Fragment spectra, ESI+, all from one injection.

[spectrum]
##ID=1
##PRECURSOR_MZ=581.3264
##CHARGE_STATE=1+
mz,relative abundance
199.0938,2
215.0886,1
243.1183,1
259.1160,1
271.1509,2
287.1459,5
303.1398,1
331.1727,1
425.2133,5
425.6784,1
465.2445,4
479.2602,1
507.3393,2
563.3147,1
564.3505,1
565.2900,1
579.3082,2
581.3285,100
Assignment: Precursor loses H2O to 563.3147. Eluted at 423 s.

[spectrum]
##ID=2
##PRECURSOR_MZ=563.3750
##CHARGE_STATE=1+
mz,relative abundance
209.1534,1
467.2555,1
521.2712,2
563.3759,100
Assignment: Tentative composition C27H56NaO10+. This ion alone may not settle the call. Eluted at 408 s.

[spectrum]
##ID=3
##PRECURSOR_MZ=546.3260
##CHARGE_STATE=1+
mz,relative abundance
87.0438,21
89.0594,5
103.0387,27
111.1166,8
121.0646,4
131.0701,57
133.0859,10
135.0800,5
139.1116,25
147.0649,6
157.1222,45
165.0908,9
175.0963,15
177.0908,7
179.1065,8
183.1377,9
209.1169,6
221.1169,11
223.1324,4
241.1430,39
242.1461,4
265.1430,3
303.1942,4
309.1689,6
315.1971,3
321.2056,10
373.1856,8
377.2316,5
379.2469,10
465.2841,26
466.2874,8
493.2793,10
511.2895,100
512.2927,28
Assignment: C27H48NO10+; most likely C27H44O10 as [M+NH4]+. No structure assigned. Eluted at 429 s.
Peaks: 87.0438 C4H7O2+; 89.0594 C4H9O2+; 103.0387 C4H7O3+; 111.1166 C8H15+; 131.0701 C6H11O3+; 135.0800 C9H11O+; 139.1116 C9H15O+; 147.0649 C6H11O4+; 157.1222 C9H17O2+; 165.0908 C10H13O2+; 175.0963 C8H15O4+; 177.0908 C11H13O2+; 179.1065 C11H15O2+; 183.1377 C11H19O2+; 209.1169 C12H17O3+; 221.1169 C13H17O3+; 223.1324 C13H19O3+; 241.1430 C13H21O4+; 309.1689 C17H25O5+; 321.2056 C19H29O4+; 373.1856 C18H29O8+; 379.2469 C22H35O5+; 465.2841 C26H41O7+; 493.2793 C27H41O8+; 511.2895 C27H43O9+

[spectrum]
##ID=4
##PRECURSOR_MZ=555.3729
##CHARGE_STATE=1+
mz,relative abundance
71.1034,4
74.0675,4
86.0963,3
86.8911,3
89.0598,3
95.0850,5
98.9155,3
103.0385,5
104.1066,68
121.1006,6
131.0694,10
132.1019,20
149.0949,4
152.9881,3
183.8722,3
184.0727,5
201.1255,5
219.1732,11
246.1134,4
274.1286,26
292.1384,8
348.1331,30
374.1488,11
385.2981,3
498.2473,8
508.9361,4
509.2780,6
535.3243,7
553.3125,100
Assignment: Tentative composition C27H55O11+. A better scan would help confirm this. Some main peaks are unassigned, so the spectrum may be mixed. Eluted at 411 s.

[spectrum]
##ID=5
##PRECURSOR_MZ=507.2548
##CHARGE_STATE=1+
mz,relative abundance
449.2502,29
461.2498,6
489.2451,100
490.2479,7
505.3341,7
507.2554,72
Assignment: C25H40NaO9+; most likely C25H40O9 as [M+Na]+. No structure assigned. Eluted at 429 s.
Peaks: 449.2502 C23H38NaO7+; 461.2498 C24H38NaO7+; 489.2451 C25H38NaO8+; 507.2554 C25H40NaO9+ precursor

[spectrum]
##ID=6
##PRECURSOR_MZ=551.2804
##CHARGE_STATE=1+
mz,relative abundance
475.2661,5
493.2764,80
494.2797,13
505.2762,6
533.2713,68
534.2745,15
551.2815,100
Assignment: C27H44NaO10+; most likely C27H44O10 as [M+Na]+. No structure assigned. Eluted at 428 s.
Peaks: 505.2762 C26H42NaO8+; 533.2713 C27H42NaO9+; 551.2815 C27H44NaO10+ precursor

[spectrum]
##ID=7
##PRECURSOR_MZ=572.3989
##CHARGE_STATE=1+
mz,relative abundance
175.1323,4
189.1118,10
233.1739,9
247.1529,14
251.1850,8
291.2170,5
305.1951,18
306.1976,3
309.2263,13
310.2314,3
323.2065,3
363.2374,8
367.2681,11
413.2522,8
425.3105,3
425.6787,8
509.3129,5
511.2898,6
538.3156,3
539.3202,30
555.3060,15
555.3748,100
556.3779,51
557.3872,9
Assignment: C27H58NO11+; most likely C27H54O11 as [M+NH4]+. No structure assigned. A better scan would help confirm this. Eluted at 419 s.
Peaks: 175.1323 C9H19O3+; 189.1118 C9H17O4+; 233.1739 C12H25O4+; 247.1529 C12H23O5+; 251.1850 C12H27O5+; 291.2170 C15H31O5+; 305.1951 C15H29O6+; 309.2263 C15H33O6+; 367.2681 C18H39O7+; 555.3748 C27H55O11+
Structure candidates for C27H54O11 [M+NH4]+, most likely first: CC(O)COC(C)COC(C)COC(C)COC(C)COC(C)COC(C)COC(C)COC(C)C(=O)O (in silico) (0.19); CC(O)COC(C)COC(C)COC(C)C(=O)OC(C)COC(C)COC(C)COC(C)COC(C)CO (0.06); CC(O)COC(C)COC(C)COC(C)COC(C)COC(C)COC(C)COC(C)COCCC(=O)O (0.03); other (0.72)

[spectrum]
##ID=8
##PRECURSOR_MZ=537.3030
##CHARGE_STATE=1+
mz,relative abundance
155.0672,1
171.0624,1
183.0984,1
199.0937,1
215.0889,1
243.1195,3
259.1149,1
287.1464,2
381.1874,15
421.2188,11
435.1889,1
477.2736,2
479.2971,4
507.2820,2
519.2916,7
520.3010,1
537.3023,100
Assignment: Precursor loses H2O to 519.2916. Eluted at 431 s.

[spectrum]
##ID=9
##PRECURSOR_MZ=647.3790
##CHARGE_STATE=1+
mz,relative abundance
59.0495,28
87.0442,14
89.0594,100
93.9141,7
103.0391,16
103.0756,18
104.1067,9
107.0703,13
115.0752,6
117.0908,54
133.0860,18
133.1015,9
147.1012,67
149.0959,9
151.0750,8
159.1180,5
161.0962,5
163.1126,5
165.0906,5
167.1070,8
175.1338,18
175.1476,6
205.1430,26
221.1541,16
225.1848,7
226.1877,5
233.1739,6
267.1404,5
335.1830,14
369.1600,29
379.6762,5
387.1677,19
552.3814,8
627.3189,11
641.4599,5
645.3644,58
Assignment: Tentative composition C36H55O10+. Eluted at 413 s.
Peaks: 59.0495 C3H7O+; 87.0442 C4H7O2+; 103.0391 C4H7O3+; 103.0756 C5H11O2+; 107.0703 C4H11O3+; 115.0752 C6H11O2+; 117.0908 C6H13O2+; 147.1012 C7H15O3+; 149.0959 C10H13O+; 151.0750 C9H11O2+; 161.0962 C11H13O+; 165.0906 C10H13O2+; 167.1070 C10H15O2+; 175.1476 C13H19+; 205.1430 C10H21O4+; 221.1541 C14H21O2+; 225.1848 C14H25O2+; 233.1739 C12H25O4+; 335.1830 C19H27O5+

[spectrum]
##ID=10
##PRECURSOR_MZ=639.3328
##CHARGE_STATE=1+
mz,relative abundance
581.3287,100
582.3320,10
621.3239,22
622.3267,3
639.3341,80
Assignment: Tentative composition C31H52NaO12+. Eluted at 434 s.
Peaks: 621.3239 C31H50NaO11+; 639.3341 C31H52NaO12+ precursor

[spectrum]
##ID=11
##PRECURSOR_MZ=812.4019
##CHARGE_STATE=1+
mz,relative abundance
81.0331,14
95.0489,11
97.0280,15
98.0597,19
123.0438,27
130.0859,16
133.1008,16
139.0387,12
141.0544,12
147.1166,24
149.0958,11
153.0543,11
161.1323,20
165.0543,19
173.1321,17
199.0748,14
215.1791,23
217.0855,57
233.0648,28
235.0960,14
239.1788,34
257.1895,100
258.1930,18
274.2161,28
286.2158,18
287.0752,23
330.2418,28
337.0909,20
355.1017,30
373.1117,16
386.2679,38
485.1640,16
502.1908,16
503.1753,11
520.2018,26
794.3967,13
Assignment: Fragments with one fitting formula: 173.1321 C13H17+, 161.1323 C12H17+, 153.0543 C8H9O3+, 149.0958 C10H13O+, 147.1166 C11H15+, 141.0544 C7H9O3+, 139.0387 C7H7O3+. Eluted at 420 s.

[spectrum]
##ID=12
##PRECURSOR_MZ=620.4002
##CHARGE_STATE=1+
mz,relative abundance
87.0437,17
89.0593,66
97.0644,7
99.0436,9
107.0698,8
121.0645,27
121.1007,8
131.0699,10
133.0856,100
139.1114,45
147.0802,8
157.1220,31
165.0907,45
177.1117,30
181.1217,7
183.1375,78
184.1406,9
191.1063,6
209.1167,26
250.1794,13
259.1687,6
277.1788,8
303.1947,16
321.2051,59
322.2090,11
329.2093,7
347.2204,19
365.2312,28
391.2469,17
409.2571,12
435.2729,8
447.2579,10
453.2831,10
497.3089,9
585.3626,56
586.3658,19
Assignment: Precursor loses H2O + NH3 to 585.3626. Fragments with one fitting formula: 157.1220 C9H17O2+, 121.1007 C9H13+, 107.0698 C4H11O3+, 89.0593 C4H9O2+, 87.0437 C4H7O2+. Possible markers: 89.0593 (polyethylene glycol unit). Eluted at 414 s.

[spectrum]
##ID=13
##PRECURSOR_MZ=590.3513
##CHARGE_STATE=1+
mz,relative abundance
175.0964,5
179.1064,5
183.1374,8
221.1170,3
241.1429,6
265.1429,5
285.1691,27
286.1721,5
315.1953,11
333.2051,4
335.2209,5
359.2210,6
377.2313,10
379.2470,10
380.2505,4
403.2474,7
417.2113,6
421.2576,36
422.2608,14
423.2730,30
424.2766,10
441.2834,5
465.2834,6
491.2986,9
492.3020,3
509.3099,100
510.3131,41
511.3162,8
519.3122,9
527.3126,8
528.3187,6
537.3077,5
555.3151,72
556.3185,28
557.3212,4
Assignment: C29H52NO11+; most likely C29H48O11 as [M+NH4]+. No structure assigned. A better scan would help confirm this. Eluted at 432 s.
Peaks: 175.0964 C8H15O4+; 179.1064 C11H15O2+; 183.1374 C11H19O2+; 241.1429 C13H21O4+; 265.1429 C15H21O4+; 285.1691 C15H25O5+; 315.1953 C20H27O3+; 335.2209 C20H31O4+; 379.2470 C22H35O5+; 417.2113 C20H33O9+; 423.2730 C24H39O6+; 441.2834 C24H41O7+; 465.2834 C26H41O7+; 491.2986 C28H43O7+; 509.3099 C28H45O8+; 555.3151 C29H47O10+

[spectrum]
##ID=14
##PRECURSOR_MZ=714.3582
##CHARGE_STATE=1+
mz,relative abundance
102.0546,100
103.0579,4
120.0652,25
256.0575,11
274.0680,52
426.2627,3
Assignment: Formula candidates: C35H57NO12P+ 0.15. Fragments with one fitting formula: 120.0652 C4H10NO3+, 102.0546 C4H8NO2+. Eluted at 415 s.

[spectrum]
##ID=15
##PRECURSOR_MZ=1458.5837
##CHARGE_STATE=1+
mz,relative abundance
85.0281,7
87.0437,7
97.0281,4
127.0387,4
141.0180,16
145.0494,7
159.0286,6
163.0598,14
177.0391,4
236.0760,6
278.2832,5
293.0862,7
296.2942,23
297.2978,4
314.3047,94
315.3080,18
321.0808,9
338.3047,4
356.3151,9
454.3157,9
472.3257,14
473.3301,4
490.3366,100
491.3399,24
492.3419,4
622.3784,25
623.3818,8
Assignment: Fragments with one fitting formula: 87.0437 C4H7O2+, 85.0281 C4H5O2+. Eluted at 413 s.

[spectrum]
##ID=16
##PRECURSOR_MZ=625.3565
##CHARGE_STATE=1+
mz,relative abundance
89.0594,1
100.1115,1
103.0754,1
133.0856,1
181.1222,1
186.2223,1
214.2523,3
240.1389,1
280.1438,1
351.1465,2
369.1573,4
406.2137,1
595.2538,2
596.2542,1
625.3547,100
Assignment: Fragments with one fitting formula: 103.0754 C5H11O2+, 100.1115 C6H14N+, 89.0594 C4H9O2+. Possible markers: 89.0594 (polyethylene glycol unit). Eluted at 427 s.

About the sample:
Species: Ostreopsis
MS platform: LTQ Orbitrap Elite
Material: culture supernatant
Method: HCD 25 fragmentation
Extract: PPL solid phase extraction at pH 8
Data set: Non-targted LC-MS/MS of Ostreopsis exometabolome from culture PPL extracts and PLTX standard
